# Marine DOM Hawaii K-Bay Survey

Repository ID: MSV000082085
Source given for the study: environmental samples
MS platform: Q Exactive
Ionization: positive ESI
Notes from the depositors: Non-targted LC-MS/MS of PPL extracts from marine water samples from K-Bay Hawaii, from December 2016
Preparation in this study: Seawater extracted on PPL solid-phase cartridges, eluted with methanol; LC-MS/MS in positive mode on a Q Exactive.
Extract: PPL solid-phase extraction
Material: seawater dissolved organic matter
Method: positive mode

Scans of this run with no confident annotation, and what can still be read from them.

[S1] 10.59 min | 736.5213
87.0442: 1000 = C4H7O2+ | 89.0597: 703 = C4H9O2+ | 117.0547: 68 = C5H9O3+ | 117.0909: 104 = C6H13O2+ | 119.0492: 33 | 119.0854: 33 | 121.0649: 403 = C8H9O+ | 131.0703: 325 = C6H11O3+ | 133.0860: 562 = C6H13O3+ | 135.0804: 87 = C9H11O+
147.0807: 347 = C10H11O+ | 149.0964: 186 = C10H13O+ | 161.0963: 37 | 163.0755: 32 | 163.1115: 79 = C11H15O+ | 165.0911: 198 = C10H13O2+ | 173.0965: 58 = C12H13O+ | 175.0970: 248 = C8H15O4+ | 175.1111: 37 | 177.1123: 133 = C8H17O4+
177.1276: 87 = C12H17O+ | 191.1065: 131 = C12H15O2+ | 193.1218: 76 = C12H17O2+ | 211.1331: 59 = C12H19O3+ | 219.1235: 71 = C10H19O5+ | 226.9521: 53 | 233.1900: 771 = C16H25O+ | 234.1937: 134 | 235.1329: 32 | 247.2062: 61 = C17H27O+
259.2051: 99 = C18H27O+ | 275.2004: 36 | 277.2160: 848 = C18H29O2+ | 278.2195: 155 | 321.2416: 146 = C20H33O3+ | 447.3470: 111
Result: Ion C38H74NO12+, likely [M+NH4]+ of C38H70O12; structure open.
Candidates for C38H70O12 [M+NH4]+, with the chance of each: CCCCCCCCCc1ccc(OCCOCCOCCOCCOCCOCCOCCOCCOCCOCCOCCOC)cc1 0.18 | none of these 0.82

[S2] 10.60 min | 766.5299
85.1013: 170 = C6H13+ | 87.0442: 277 = C4H7O2+ | 89.0598: 1000 = C4H9O2+ | 121.0648: 151 = C8H9O+ | 131.0701: 79 = C6H11O3+ | 133.0859: 594 = C6H13O3+ | 134.0892: 34 | 135.0805: 35 | 147.0807: 99 = C10H11O+ | 149.0960: 71 = C10H13O+
163.1120: 66 = C11H15O+ | 165.0909: 73 = C10H13O2+ | 177.1124: 177 = C8H17O4+ | 247.2059: 204 = C17H27O+ | 291.2314: 237 = C19H31O2+ | 292.2359: 39 | 358.1497: 57 = C16H24NO8+ | 359.1475: 36
Result: Tentatively CCCCCCCCCc1ccc(OCCOCCOCCOCCOCCOCCOCCOCCOCCOCCOCCOCCO)cc1 or a related isomer (C39H72O13, [M+NH4]+).
Candidates for C39H72O13 [M+NH4]+, with the chance of each: CCCCCCCCCc1ccc(OCCOCCOCCOCCOCCOCCOCCOCCOCCOCCOCCOCCO)cc1 0.33 | CCCCCCC(C)(C)c1ccc(OCCOCCOCCOCCOCCOCCOCCOCCOCCOCCOCCOCCO)cc1 0.04 | none of these 0.63

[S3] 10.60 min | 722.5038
85.1013: 204 = C6H13+ | 87.0442: 282 = C4H7O2+ | 89.0598: 1000 = C4H9O2+ | 90.0630: 38 | 117.0909: 31 | 121.0648: 140 = C8H9O+ | 131.0702: 97 = C6H11O3+ | 133.0859: 640 = C6H13O3+ | 134.0893: 36 | 135.0805: 36
147.0804: 102 = C10H11O+ | 149.0963: 62 = C10H13O+ | 163.1119: 42 = C11H15O+ | 165.0911: 80 = C10H13O2+ | 175.0965: 50 = C8H15O4+ | 177.1122: 197 = C8H17O4+ | 184.8893: 42 | 247.2054: 236 = C17H27O+ | 248.2094: 49 | 273.2208: 37
291.2315: 260 = C19H31O2+ | 292.2343: 70 | 335.2581: 34 | 447.3463: 57 | 705.4796: 39 | 722.5087: 44 = precursor
Result: Tentatively CCCCCCCCCc1ccc(OCCOCCOCCOCCOCCOCCOCCOCCOCCOCCOCCO)cc1 or a related isomer (C37H68O12, [M+NH4]+). Class: Phenol ethers.
Candidates for C37H68O12 [M+NH4]+, with the chance of each: CCCCCCCCCc1ccc(OCCOCCOCCOCCOCCOCCOCCOCCOCCOCCOCCO)cc1 0.34 | CCCCCCC(C)(C)c1ccc(OCCOCCOCCOCCOCCOCCOCCOCCOCCOCCOCCO)cc1 0.09 | CCC(C)CCC(CC)c1ccc(OCCOCCOCCOCCOCCOCCOCCOCCOCCOCCOCCO)cc1 0.04 | none of these 0.53

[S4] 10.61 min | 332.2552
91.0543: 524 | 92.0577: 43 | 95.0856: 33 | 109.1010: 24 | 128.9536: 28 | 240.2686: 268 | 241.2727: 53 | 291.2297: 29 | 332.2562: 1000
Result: Fragments with one fitting formula: 95.0856 C7H11+, 91.0543 C7H7+. Often a marker: 91.0543 (benzyl or tropylium); isomers are possible. Formula: undetermined. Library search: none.

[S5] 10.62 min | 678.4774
85.1013: 204 = C6H13+ | 87.0441: 198 = C4H7O2+ | 89.0598: 1000 = C4H9O2+ | 90.0631: 37 | 121.0648: 142 = C8H9O+ | 131.0703: 79 = C6H11O3+ | 133.0859: 732 = C6H13O3+ | 134.0894: 48 | 135.0806: 34 | 147.0804: 96 = C10H11O+
149.0960: 60 = C10H13O+ | 163.1118: 42 = C11H15O+ | 165.0909: 90 = C10H13O2+ | 175.0971: 55 = C8H15O4+ | 177.1123: 216 = C8H17O4+ | 191.1064: 34 | 209.1173: 43 = C12H17O3+ | 221.1383: 31 | 247.2054: 228 = C17H27O+ | 248.2086: 50
291.2313: 322 = C19H31O2+ | 292.2347: 73 | 335.2580: 53 = C21H35O3+ | 447.3469: 62 | 661.4535: 78 = C35H65O11+ loss of NH3 | 662.4529: 41
Result: Tentatively CCCCCCCCCc1ccc(OCCOCCOCCOCCOCCOCCOCCOCCOCCOCCO)cc1 or a related isomer (C35H64O11, [M+NH4]+). Class: Phenol ethers.
Candidates for C35H64O11 [M+NH4]+, with the chance of each: CCCCCCCCCc1ccc(OCCOCCOCCOCCOCCOCCOCCOCCOCCOCCO)cc1 0.18 | CCCCCCC(C)(C)c1ccc(OCCOCCOCCOCCOCCOCCOCCOCCOCCOCCO)cc1 0.14 | CC(C)CC(C)CC(C)c1ccc(OCCOCCOCCOCCOCCOCCOCCOCCOCCOCCO)cc1 0.06 | none of these 0.62

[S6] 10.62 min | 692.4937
87.0442: 1000 = C4H7O2+ | 89.0598: 684 = C4H9O2+ | 90.9768: 99 | 117.0544: 60 = C5H9O3+ | 117.0911: 67 = C6H13O2+ | 121.0649: 346 = C8H9O+ | 131.0703: 349 = C6H11O3+ | 133.0860: 488 = C6H13O3+ | 135.0806: 65 = C9H11O+ | 147.0805: 329 = C10H11O+
149.0965: 147 = C10H13O+ | 158.9643: 97 | 161.0964: 74 = C11H13O+ | 163.1117: 104 = C11H15O+ | 165.0914: 196 = C10H13O2+ | 175.0966: 249 = C8H15O4+ | 177.1123: 106 = C8H17O4+ | 177.1277: 65 = C12H17O+ | 191.1069: 91 = C12H15O2+ | 193.1226: 67 = C12H17O2+
216.9236: 126 | 226.9517: 143 | 233.1902: 727 = C16H25O+ | 234.1935: 163 | 255.1585: 66 = C14H23O4+ | 259.2049: 109 = C18H27O+ | 277.2160: 876 = C18H29O2+ | 278.2196: 198 | 321.2424: 104 = C20H33O3+ | 357.1474: 236
358.1508: 199 = C16H24NO8+ | 359.1436: 71 | 447.3464: 106 | 487.2899: 64 | 599.4159: 86 = C33H59O9+ loss of C3H11NO2 | 692.4896: 85 = precursor
Result: Ion C36H70NO11+, likely [M+NH4]+ of C36H66O11; structure open. A better scan would help confirm this.

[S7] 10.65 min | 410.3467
85.1013: 168 = C6H13+ | 89.0598: 1000 | 90.0630: 62 | 133.0859: 589 | 134.0897: 47 | 151.0966: 46 = C6H15O4+ | 177.1123: 103 | 195.1229: 39 | 239.1490: 372 = C10H23O6+ loss of C11H25N | 240.1525: 46
393.3211: 201 = C21H45O6+ loss of NH3 | 394.3250: 75
Result: Tentatively 2-[2-[2-[2-(2-undecoxyethoxy)ethoxy]ethoxy]ethoxy]ethanol, CCCCCCCCCCCOCCOCCOCCOCCOCCO or a related isomer (C21H44O6, [M+NH4]+).
Candidates for C21H44O6 [M+NH4]+, with the chance of each: 2-[2-[2-[2-(2-undecoxyethoxy)ethoxy]ethoxy]ethoxy]ethanol, CCCCCCCCCCCOCCOCCOCCOCCOCCO 0.66 | CC(C)CCCCCCCCOCCOCCOCCOCCOCCO 0.05 | none of these 0.29

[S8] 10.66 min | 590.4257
85.1013: 222 = C6H13+ | 87.0442: 143 = C4H7O2+ | 89.0598: 1000 | 90.0632: 40 | 93.0700: 31 | 121.0648: 262 = C8H9O+ | 131.0703: 52 = C6H11O3+ | 133.0859: 706 | 134.0891: 56 | 135.0802: 43 = C9H11O+
147.0804: 111 = C10H11O+ | 149.0961: 63 = C10H13O+ | 163.1117: 39 | 165.0910: 176 = C10H13O2+ | 177.1123: 204 | 209.1175: 67 = C12H17O3+ | 221.1381: 38 | 247.2056: 220 = C17H27O+ | 248.2086: 41 | 291.2314: 340 = C19H31O2+
292.2348: 78 | 335.2581: 53 | 447.2596: 74 = C22H39O9+ loss of C9H21N | 447.3482: 48 = C28H47O4+ loss of C3H13NO5 | 573.4000: 115 = C31H57O9+ loss of NH3 | 574.4025: 58 | 590.4258: 31 = precursor
Result: Tentatively CCCCCCCCCc1ccc(OCCOCCOCCOCCOCCOCCOCCOCCO)cc1 or a related isomer (C31H56O9, [M+NH4]+). Class: Phenol ethers.
Candidates for C31H56O9 [M+NH4]+, with the chance of each: CCCCCCCCCc1ccc(OCCOCCOCCOCCOCCOCCOCCOCCO)cc1 0.30 | CCCCCCC(C)(C)c1ccc(OCCOCCOCCOCCOCCOCCOCCOCCO)cc1 0.20 | none of these 0.50

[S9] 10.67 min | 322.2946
85.1013: 180 = C6H13+ | 89.0598: 1000 | 90.0630: 53 | 107.0702: 62 = C4H11O3+ | 133.0859: 246 | 151.0966: 891 = C6H15O4+ loss of C11H25N | 152.1000: 70 | 305.2690: 137 = C17H37O4+ loss of NH3 | 306.2727: 49
Result: Tentatively 2-[2-(2-undecoxyethoxy)ethoxy]ethanol, CCCCCCCCCCCOCCOCCOCCO or a related isomer (C17H36O4, [M+NH4]+). Class: Organooxygen compounds.
Candidates for C17H36O4 [M+NH4]+, with the chance of each: 2-[2-(2-undecoxyethoxy)ethoxy]ethanol, CCCCCCCCCCCOCCOCCOCCO 0.69 | 2-[2-[2-(9-methyldecoxy)ethoxy]ethoxy]ethanol, CC(C)CCCCCCCCOCCOCCOCCO 0.07 | none of these 0.24

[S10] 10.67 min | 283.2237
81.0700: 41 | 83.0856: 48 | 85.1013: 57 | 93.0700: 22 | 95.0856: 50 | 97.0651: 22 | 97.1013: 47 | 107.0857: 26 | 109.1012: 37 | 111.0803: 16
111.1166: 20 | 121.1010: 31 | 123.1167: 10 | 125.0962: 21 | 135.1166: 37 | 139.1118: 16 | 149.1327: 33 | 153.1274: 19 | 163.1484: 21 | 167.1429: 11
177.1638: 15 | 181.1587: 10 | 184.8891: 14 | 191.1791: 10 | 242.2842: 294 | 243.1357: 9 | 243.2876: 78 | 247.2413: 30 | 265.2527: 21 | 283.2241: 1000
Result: Tentative composition C15H32NaO3+. This ion alone may not settle the call.

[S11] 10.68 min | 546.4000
85.1013: 221 = C6H13+ | 87.0441: 107 = C4H7O2+ | 89.0597: 1000 | 90.0630: 46 | 93.0700: 34 | 121.0648: 353 = C8H9O+ | 122.0681: 33 | 131.0704: 35 | 133.0859: 727 | 134.0893: 45
147.0805: 104 = C10H11O+ | 149.0961: 51 = C10H13O+ | 163.1116: 39 | 165.0911: 248 = C10H13O2+ | 177.1122: 212 | 209.1172: 131 = C12H17O3+ | 221.1376: 32 | 247.2054: 250 = C17H27O+ | 248.2091: 50 | 291.2313: 328 = C19H31O2+
292.2346: 87 | 315.1801: 38 | 335.2576: 79 | 403.2323: 181 = C20H35O8+ loss of C9H21N | 404.2359: 57 | 447.3469: 51 = C28H47O4+ loss of CH9NO4 | 529.3736: 173 = C29H53O8+ loss of NH3 | 530.3766: 79
Result: Tentatively CCCCCCCCCc1ccc(OCCOCCOCCOCCOCCOCCOCCO)cc1 or a related isomer (C29H52O8, [M+NH4]+). Class: Benzene and substituted derivatives.
Candidates for C29H52O8 [M+NH4]+, with the chance of each: CCCCCCCCCc1ccc(OCCOCCOCCOCCOCCOCCOCCO)cc1 0.22 | CCCCCCC(C)(C)c1ccc(OCCOCCOCCOCCOCCOCCOCCO)cc1 0.18 | none of these 0.60

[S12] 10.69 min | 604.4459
87.0441: 767 = C4H7O2+ | 89.0598: 499 | 90.9768: 52 | 91.0541: 51 = C7H7+ | 117.0543: 42 = C5H9O3+ | 121.0647: 244 = C8H9O+ | 128.9537: 135 | 129.9878: 53 | 131.0704: 285 = C6H11O3+ | 133.0859: 442
147.0806: 335 = C10H11O+ | 149.0961: 156 = C10H13O+ | 163.1117: 55 = C11H15O+ | 165.0908: 176 = C10H13O2+ | 175.0968: 233 = C8H15O4+ | 177.1133: 76 | 177.1276: 199 = C12H17O+ | 184.8890: 60 | 193.1220: 57 = C12H17O2+ | 205.1236: 42 = C13H17O2+
207.1007: 58 = C12H15O3+ | 219.1221: 42 = C10H19O5+ | 226.9522: 58 | 233.1903: 619 = C16H25O+ | 234.1942: 65 | 235.1326: 55 = C14H19O3+ | 247.2058: 44 = C17H27O+ | 255.1576: 57 = C14H23O4+ | 259.2061: 48 = C18H27O+ | 265.9614: 48
277.2157: 1000 = C18H29O2+ | 278.2183: 233 | 313.1993: 64 = C17H29O5+ | 319.2288: 40 = C20H31O3+ | 399.2370: 144 | 447.3450: 133
Result: Ion C32H62NO9+, likely [M+NH4]+ of C32H58O9; structure open. A better scan would help confirm this.

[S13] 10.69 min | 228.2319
83.0856: 7 = C6H11+ loss of C8H19NO | 85.1012: 8 = C6H13+ loss of C8H17NO | 88.0757: 129 = C4H10NO+ loss of C10H20 | 89.0790: 7 | 100.0756: 7 = C5H10NO+ loss of C9H20 | 102.0913: 80 = C5H12NO+ loss of C9H18 | 116.1069: 25 = C6H14NO+ loss of C8H16 | 130.1226: 9 = C7H16NO+ loss of C7H14 | 144.1384: 6 = C8H18NO+ loss of C6H12 | 228.2321: 1000 = precursor
Result: Likely Tetradecanamide, CCCCCCCCCCCCCC(N)=O or a close isomer (C14H29NO, [M+H]+). Class: Fatty Acyls.
Candidates for C14H29NO [M+H]+, with the chance of each: Tetradecanamide, CCCCCCCCCCCCCC(N)=O 0.81 | none of these 0.19

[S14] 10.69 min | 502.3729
85.1013: 228 = C6H13+ | 87.0442: 84 = C4H7O2+ | 89.0598: 1000 | 90.0629: 43 | 93.0700: 62 = C7H9+ | 121.0648: 562 = C8H9O+ | 122.0679: 60 | 133.0859: 705 | 134.0891: 55 | 135.0803: 41 = C9H11O+
147.0805: 116 = C10H11O+ | 149.0962: 51 = C10H13O+ | 163.1118: 38 | 165.0911: 395 = C10H13O2+ | 166.0946: 54 | 177.1123: 199 | 209.1173: 168 = C12H17O3+ | 247.2055: 197 = C17H27O+ | 248.2088: 42 | 271.1535: 54 = C14H23O5+
291.2314: 338 | 292.2347: 91 | 315.1799: 43 = C16H27O6+ loss of C11H25NO | 335.2573: 53 | 359.2065: 457 = C18H31O7+ loss of C9H21N | 360.2098: 113 | 447.3477: 51 | 485.3472: 212 = C27H49O7+ loss of NH3 | 486.3513: 98
Result: Tentatively CCCCCCCCCc1ccc(OCCOCCOCCOCCOCCOCCO)cc1 or a related isomer (C27H48O7, [M+NH4]+). Class: Benzene and substituted derivatives.
Candidates for C27H48O7 [M+NH4]+, with the chance of each: CCCCCCC(C)(C)c1ccc(OCCOCCOCCOCCOCCOCCO)cc1 0.21 | CCCCCCCCCc1ccc(OCCOCCOCCOCCOCCOCCO)cc1 0.14 | none of these 0.65

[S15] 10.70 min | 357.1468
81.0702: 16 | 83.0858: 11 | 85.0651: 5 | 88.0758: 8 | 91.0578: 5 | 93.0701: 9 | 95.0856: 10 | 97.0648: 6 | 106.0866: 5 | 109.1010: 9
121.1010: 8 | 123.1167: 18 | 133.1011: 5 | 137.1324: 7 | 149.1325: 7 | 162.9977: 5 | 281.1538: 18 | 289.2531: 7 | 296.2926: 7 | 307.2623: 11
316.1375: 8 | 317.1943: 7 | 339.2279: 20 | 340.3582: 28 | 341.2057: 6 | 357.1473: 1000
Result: Fragments with one fitting formula: 149.1325 C11H17+, 137.1324 C10H17+, 133.1011 C10H13+, 123.1167 C9H15+, 121.1010 C9H13+, 109.1010 C8H13+, 106.0866 C4H12NO2+, 95.0856 C7H11+, 93.0701 C7H9+, 88.0758 C4H10NO+, 83.0858 C6H11+, 81.0702 C6H9+. Formula: undetermined. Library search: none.
